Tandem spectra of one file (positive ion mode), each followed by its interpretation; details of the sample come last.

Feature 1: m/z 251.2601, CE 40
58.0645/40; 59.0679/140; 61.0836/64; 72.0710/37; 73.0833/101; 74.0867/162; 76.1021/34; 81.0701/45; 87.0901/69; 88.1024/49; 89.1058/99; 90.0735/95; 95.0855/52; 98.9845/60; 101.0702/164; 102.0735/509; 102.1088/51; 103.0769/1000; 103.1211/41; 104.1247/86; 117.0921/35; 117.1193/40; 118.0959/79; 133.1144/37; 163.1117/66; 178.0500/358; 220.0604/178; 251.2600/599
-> Formula: undetermined. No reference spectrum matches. Elutes at 519 s.

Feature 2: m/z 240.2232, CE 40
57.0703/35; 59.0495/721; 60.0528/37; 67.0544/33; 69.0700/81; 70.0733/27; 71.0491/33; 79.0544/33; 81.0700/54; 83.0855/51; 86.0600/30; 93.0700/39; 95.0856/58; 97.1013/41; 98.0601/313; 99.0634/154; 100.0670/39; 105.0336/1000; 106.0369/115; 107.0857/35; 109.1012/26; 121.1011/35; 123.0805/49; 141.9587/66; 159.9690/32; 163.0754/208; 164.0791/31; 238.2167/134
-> Formula: undetermined. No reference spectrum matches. The spectrum may be mixed. Elutes at 519 s.

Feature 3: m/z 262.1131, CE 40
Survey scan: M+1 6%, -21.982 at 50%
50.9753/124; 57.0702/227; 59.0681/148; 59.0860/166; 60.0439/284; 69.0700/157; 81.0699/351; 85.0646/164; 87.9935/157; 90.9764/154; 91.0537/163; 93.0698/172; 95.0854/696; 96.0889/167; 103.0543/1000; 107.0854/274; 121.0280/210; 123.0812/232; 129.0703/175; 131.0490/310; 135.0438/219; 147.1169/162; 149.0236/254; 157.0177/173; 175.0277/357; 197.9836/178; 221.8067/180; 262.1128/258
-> By mass alone: 59.0860 C4H11+, 57.0702 C4H9+. Formula: undetermined. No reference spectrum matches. Elutes at 520 s.

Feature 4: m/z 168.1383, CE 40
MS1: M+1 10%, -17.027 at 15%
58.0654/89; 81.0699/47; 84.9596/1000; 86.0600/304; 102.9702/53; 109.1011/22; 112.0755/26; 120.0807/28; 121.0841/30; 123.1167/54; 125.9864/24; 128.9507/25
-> Tentative composition C10H18NO+. Some main peaks are unassigned, so the spectrum may be mixed. Elutes at 521 s.

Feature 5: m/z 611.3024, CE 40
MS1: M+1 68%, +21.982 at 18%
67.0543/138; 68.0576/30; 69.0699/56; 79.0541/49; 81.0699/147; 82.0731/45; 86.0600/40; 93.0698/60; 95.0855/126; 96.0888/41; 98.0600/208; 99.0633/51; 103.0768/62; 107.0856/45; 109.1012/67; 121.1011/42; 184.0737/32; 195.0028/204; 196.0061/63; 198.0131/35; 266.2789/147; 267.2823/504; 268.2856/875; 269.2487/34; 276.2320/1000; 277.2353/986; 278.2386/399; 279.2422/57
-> By mass alone: 109.1012 C8H13+, 98.0600 C5H8NO+, 95.0855 C7H11+, 93.0698 C7H9+, 81.0699 C6H9+, 69.0699 C5H9+, 67.0543 C5H7+. Formula: undetermined. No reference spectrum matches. Elutes at 521 s.

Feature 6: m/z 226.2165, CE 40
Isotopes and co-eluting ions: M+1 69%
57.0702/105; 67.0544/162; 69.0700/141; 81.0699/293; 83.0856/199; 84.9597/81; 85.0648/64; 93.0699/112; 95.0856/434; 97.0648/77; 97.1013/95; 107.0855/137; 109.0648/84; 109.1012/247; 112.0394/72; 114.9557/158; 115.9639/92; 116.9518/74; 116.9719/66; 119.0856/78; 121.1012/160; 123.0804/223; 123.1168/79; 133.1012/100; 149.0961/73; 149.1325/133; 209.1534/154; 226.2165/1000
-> By mass alone: 123.1168 C9H15+, 109.1012 C8H13+, 97.1013 C7H13+, 97.0648 C6H9O+, 95.0856 C7H11+, 85.0648 C5H9O+, 83.0856 C6H11+, 81.0699 C6H9+, 69.0700 C5H9+, 67.0544 C5H7+, 57.0702 C4H9+. Formula: undetermined. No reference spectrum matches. Elutes at 522 s.

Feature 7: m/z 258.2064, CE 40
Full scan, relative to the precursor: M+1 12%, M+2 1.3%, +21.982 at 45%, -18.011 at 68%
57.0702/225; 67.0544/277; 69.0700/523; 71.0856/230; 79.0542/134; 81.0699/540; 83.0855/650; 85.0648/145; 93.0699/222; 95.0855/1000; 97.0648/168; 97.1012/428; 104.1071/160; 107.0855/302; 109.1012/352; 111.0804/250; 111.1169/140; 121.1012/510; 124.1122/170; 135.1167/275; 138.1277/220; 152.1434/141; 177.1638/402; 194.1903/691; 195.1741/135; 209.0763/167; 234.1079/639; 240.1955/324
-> Tentative composition C14H28NO3+. The call may need more than this one scan. Estimated probability 0.71. Elutes at 522 s.
Peak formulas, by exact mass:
m/z 57.0702 C4H9+
m/z 67.0544 C5H7+
m/z 69.0700 C5H9+
m/z 71.0856 C5H11+
m/z 79.0542 C6H7+
m/z 81.0699 C6H9+
m/z 83.0855 C6H11+
m/z 85.0648 C5H9O+
m/z 93.0699 C7H9+
m/z 95.0855 C7H11+
m/z 97.0648 C6H9O+
m/z 97.1012 C7H13+
m/z 104.1071 C5H14NO+
m/z 107.0855 C8H11+
m/z 109.1012 C8H13+
m/z 111.0804 C7H11O+
m/z 111.1169 C8H15+
m/z 121.1012 C9H13+
m/z 124.1122 C8H14N+
m/z 135.1167 C10H15+
m/z 138.1277 C9H16N+
m/z 152.1434 C10H18N+
m/z 177.1638 C13H21+
m/z 194.1903 C13H24N+
m/z 195.1741 C13H23O+
m/z 240.1955 C14H26NO2+

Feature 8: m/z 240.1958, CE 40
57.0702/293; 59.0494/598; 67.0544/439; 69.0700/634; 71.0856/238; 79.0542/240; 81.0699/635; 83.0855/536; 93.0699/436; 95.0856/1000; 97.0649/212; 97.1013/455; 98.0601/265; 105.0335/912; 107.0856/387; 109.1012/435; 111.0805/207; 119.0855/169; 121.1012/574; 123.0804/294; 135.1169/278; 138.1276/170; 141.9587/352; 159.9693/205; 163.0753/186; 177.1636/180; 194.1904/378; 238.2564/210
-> Tentative composition C14H26NO2+. The call may need more than this one scan. Estimated probability 0.80. The spectrum may be mixed. Elutes at 522 s.
Peak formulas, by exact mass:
m/z 57.0702 C4H9+
m/z 59.0494 C3H7O+
m/z 67.0544 C5H7+
m/z 69.0700 C5H9+
m/z 71.0856 C5H11+
m/z 79.0542 C6H7+
m/z 81.0699 C6H9+
m/z 83.0855 C6H11+
m/z 93.0699 C7H9+
m/z 95.0856 C7H11+
m/z 97.0649 C6H9O+
m/z 97.1013 C7H13+
m/z 98.0601 C5H8NO+
m/z 105.0335 C7H5O+
m/z 107.0856 C8H11+
m/z 109.1012 C8H13+
m/z 111.0805 C7H11O+
m/z 119.0855 C9H11+
m/z 121.1012 C9H13+
m/z 123.0804 C8H11O+
m/z 135.1169 C10H15+
m/z 138.1276 C9H16N+
m/z 177.1636 C13H21+
m/z 194.1904 C13H24N+

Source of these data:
Source: Caenorhabditis elegans
Extract: Unfractionated
Treatment: heat shock
Method: positive mode
Project: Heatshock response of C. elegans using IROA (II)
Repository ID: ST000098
